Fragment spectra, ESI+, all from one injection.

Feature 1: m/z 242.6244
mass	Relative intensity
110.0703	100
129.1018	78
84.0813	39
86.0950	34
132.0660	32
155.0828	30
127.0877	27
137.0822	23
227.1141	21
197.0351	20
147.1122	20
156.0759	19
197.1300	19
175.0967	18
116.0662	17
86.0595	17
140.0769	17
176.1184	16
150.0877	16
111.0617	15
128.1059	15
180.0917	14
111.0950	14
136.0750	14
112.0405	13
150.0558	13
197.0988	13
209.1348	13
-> Formula: undetermined. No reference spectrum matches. tR 59 s.

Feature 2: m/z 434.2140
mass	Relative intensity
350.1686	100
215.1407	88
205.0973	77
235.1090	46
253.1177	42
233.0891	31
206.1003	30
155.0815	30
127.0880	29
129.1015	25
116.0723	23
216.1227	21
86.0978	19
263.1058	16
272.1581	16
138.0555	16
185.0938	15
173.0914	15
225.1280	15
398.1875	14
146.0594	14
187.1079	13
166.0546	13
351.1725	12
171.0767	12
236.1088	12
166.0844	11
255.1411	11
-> Fragments with one fitting formula: 173.0914 C7H13N2O3+, 138.0555 C7H8NO2+. Formula: undetermined. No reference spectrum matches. tR 72 s.

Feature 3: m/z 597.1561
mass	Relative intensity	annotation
136.0617	100	C5H6N5+
97.0287	34	C5H5O2+
268.1063	27
348.0729	21
462.1034	18
269.1037	16
250.0932	15
327.0412	12
330.0550	11
129.1020	11	C6H13N2O+
127.0874	10	C6H11N2O+
350.1181	9
273.1208	8
137.0638	8
484.2042	8
256.0926	7
242.1519	7
183.0767	7	C8H11N2O3+
110.0696	7
597.1644	7
223.0212	7
463.1142	6
309.0423	6
347.6783	6
152.0566	6	C5H6N5O+
310.1320	6	C14H21N3O3P+
332.0540	6
351.1276	6
-> Ion C20H26N10O10P+, likely [M+H]+ of C20H25N10O10P; structure open. Likely class: Purine nucleotides. tR 78 s.
Candidates for C20H25N10O10P [M+H]+, with the chance of each: Nc1ncnc2c1ncn2C1OC(COP(=O)(O)OC2C(CO)OC(n3cnc4c(N)ncnc43)C2O)C(O)C1O: 22%; Nc1ncnc2c1ncn2C1OC(COP(=O)(O)OC2C(O)C(CO)OC2n2cnc3c(N)ncnc32)C(O)C1O: 19%; Nc1ncnc2c1ncn2C1OC(COP(=O)(O)OCC2OC(n3cnc4c(N)ncnc43)C(O)C2O)C(O)C1O: 5%; other: 54%

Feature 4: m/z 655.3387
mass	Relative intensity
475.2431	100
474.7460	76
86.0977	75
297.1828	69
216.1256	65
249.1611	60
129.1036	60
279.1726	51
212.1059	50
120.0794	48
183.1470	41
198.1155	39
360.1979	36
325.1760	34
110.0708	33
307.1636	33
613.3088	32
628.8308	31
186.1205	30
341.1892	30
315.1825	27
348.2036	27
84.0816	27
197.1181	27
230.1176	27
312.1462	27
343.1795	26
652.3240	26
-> Fragments with one fitting formula: 110.0708 C5H8N3+, 84.0816 C5H10N+. Possible markers: 110.0708 (histidine immonium), 84.0816 (lysine or pipecolate immonium). Formula: undetermined. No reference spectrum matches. tR 183 s.

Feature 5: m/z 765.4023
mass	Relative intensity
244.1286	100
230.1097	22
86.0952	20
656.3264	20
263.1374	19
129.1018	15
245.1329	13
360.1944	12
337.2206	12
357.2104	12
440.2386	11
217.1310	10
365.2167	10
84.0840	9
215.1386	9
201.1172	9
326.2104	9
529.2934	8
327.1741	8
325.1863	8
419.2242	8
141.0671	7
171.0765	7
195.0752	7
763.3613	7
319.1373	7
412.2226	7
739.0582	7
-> Formula: undetermined. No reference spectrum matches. tR 183 s.

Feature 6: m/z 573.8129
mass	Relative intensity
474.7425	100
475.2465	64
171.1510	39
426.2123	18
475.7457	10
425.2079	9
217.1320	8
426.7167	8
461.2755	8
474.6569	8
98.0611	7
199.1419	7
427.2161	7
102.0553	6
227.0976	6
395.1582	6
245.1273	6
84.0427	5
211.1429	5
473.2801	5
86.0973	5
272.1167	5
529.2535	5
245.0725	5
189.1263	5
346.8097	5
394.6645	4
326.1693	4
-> Fragments with one fitting formula: 102.0553 C4H8NO2+, 86.0973 C5H12N+. Formula: undetermined. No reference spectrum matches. tR 184 s.

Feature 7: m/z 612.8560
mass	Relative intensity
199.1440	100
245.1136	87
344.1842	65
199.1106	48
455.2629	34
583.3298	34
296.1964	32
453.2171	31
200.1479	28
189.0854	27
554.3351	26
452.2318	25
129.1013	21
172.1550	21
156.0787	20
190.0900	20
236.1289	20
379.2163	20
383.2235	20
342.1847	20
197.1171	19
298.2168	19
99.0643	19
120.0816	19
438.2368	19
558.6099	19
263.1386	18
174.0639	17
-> Fragments with one fitting formula: 172.1550 C7H18N5+, 120.0816 C8H10N+. Possible markers: 120.0816 (phenylalanine immonium). Formula: undetermined. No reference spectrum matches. tR 198 s.

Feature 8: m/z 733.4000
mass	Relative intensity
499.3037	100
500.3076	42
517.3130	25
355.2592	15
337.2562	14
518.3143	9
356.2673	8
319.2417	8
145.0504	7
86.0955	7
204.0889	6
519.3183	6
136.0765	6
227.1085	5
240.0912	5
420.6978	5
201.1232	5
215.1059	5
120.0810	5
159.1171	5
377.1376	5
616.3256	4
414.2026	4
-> Ion formula C36H61O15+; adduct and structure open. A better scan would help confirm this. Much of the strong signal is not assigned to this ion. tR 214 s.

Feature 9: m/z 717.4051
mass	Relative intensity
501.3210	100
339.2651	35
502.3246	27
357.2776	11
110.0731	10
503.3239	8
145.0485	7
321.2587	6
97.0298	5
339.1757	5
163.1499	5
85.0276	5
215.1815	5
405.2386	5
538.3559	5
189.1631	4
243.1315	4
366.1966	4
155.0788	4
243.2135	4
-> Ion C36H61O14+, likely [M+H]+ of C36H60O14; structure open. Much of the strong signal is not assigned to this ion. tR 247 s.

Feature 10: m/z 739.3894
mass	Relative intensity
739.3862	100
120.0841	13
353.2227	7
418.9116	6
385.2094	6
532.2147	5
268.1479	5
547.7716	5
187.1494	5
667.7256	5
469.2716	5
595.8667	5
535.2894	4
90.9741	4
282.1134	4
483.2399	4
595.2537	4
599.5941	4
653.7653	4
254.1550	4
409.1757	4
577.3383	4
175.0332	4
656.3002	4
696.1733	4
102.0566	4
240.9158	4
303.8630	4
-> Ion formula C36H60NaO14+; adduct and structure open. Another ion of the same compound would help confirm this. tR 247 s.

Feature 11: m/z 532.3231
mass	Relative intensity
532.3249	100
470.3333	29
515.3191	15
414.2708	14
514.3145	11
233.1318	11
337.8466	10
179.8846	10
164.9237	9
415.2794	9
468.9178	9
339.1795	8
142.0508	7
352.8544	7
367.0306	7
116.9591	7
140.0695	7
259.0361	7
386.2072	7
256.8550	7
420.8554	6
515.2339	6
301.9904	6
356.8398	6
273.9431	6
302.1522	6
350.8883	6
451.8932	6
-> Ion formula probably C28H47NNaO7+. A better scan would help confirm this. tR 250 s.

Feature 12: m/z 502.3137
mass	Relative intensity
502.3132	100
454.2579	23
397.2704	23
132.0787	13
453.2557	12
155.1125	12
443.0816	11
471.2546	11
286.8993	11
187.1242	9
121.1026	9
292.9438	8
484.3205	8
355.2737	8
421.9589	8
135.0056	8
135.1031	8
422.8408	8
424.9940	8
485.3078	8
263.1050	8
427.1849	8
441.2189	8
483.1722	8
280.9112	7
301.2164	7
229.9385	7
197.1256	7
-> Ion formula probably C27H45NNaO6+. tR 288 s.

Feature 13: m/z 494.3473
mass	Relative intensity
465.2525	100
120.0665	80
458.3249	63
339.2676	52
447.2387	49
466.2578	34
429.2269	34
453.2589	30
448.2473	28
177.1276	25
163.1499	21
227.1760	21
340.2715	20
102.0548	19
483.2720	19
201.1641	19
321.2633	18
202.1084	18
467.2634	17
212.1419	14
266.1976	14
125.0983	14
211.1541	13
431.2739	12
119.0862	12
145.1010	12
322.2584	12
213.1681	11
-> Ion formula C28H48NO6+; adduct and structure open. Much of the strong signal is not assigned to this ion. tR 299 s.

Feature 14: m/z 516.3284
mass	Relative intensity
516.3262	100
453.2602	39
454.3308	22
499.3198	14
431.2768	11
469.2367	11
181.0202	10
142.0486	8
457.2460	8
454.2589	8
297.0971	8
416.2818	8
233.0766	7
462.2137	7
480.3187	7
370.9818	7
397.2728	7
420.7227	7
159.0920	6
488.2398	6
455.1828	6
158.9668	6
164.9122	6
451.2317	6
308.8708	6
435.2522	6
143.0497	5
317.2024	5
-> Ion formula probably C28H47NNaO6+. tR 300 s.

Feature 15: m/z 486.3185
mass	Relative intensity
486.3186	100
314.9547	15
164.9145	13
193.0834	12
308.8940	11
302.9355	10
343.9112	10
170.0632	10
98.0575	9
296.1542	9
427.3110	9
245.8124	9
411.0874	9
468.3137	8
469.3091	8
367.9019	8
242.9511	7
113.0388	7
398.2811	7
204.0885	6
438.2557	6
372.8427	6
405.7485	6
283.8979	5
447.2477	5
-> Ion formula C27H45NNaO5+; adduct and structure open. Another ion of the same compound would help confirm this. tR 318 s.

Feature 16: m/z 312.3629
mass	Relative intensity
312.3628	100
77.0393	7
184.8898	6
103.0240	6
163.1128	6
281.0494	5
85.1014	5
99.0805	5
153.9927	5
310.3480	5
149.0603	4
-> Ion formula probably C21H46N+. tR 384 s.

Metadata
Species: Bifidobacterium longum
Mass spectrometer: maXis
Study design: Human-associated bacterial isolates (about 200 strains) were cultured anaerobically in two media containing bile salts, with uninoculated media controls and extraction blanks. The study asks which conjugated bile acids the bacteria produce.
Material: bacterial culture
Extract: methanol
Method: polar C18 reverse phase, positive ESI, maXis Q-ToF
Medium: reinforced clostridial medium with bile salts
Time: 72 h anaerobic incubation
Strain: Bifidobacterium longum subsp. longum 2_2B
Project: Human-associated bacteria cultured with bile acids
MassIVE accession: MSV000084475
